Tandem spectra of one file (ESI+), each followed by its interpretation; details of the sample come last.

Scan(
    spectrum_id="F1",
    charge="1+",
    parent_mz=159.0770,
    data=[(87.0441,21,"C4H7O2+ (loss of C2H4N2O)"),(88.0393,10,"C3H6NO2+ (loss of C3H5NO)"),(98.9753,10),(100.0757,15,"C5H10NO+ (loss of CHNO2)"),(113.0709,100,"C5H9N2O+ (loss of CH2O2)"),(114.0549,22,"C5H8NO2+ (loss of CH3NO)"),(115.0866,13,"C5H11N2O+ (loss of CO2)"),(116.9859,9),(131.0188,13),(159.0766,47,"precursor")]
)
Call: Best ion formula, uncertain: C6H11N2O3+. A better scan would help confirm this. RT 26 s.

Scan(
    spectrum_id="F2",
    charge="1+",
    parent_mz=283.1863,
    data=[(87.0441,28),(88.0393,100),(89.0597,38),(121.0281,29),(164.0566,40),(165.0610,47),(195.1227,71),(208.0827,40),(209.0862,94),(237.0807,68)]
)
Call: Ion C11H27N2O6+, likely [M+NH4]+ of C11H23NO6; structure open. RT 43 s.

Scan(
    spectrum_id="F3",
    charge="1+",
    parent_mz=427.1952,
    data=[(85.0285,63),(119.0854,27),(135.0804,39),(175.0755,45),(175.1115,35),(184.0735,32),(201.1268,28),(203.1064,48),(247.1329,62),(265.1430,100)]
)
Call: Precursor loses C6H10O5 to 265.1430, C6H12O6 to 247.1329. Fragments with one fitting formula: 135.0804 C9H11O+, 119.0854 C9H11+, 85.0285 C4H5O2+. Candidate ion formulas, none certain: C21H31O9+ (score 0.32, explains 100%). RT 97 s.

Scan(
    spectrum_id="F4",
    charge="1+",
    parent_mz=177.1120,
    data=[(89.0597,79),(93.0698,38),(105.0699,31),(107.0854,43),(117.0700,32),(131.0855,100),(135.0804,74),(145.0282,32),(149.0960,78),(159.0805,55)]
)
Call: The ion is C8H17O4+. RT 107 s.

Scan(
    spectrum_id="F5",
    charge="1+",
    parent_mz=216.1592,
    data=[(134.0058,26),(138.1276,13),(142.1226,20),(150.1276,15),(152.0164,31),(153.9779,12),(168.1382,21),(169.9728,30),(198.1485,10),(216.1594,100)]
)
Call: Best ion formula, uncertain: C11H22NO3+. RT 117 s.

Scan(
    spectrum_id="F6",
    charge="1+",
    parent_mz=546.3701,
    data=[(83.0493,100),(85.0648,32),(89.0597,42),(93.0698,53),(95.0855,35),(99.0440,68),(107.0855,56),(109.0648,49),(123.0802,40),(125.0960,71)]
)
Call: Fragments with one fitting formula: 125.0960 C8H13O+, 123.0802 C8H11O+, 109.0648 C7H9O+, 107.0855 C8H11+, 99.0440 C5H7O2+, 95.0855 C7H11+, 93.0698 C7H9+, 89.0597 C4H9O2+, 85.0648 C5H9O+, 83.0493 C5H7O+. RT 270 s.

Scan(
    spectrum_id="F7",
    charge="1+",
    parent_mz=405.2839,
    data=[(81.0701,68,"C6H9+"),(93.0699,85,"C7H9+"),(95.0491,60,"C6H7O+"),(95.0855,86,"C7H11+"),(107.0856,100,"C8H11+"),(109.0647,73,"C7H9O+"),(109.1014,57,"C8H13+"),(119.0856,83,"C9H11+"),(121.1011,67,"C9H13+"),(123.0802,58,"C8H11O+")]
)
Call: Ion C21H41O7+, likely [M+H]+ of C21H40O7; structure open. Likely class: Fatty Acyls. A better scan would help confirm this. RT 272 s.

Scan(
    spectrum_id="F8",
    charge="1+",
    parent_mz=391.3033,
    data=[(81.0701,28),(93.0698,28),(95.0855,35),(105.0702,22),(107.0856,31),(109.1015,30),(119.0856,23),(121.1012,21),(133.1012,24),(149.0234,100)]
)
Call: Fragments with one fitting formula: 133.1012 C10H13+, 121.1012 C9H13+, 119.0856 C9H11+, 109.1015 C8H13+, 107.0856 C8H11+, 105.0702 C8H9+, 95.0855 C7H11+, 93.0698 C7H9+, 81.0701 C6H9+. RT 315 s.

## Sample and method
Organism listed for the study: Homo sapiens
MS platform: Q Exactive
Extract: ethanol
Material: surface swab
Setting: house
Title: Homechem LCMS data
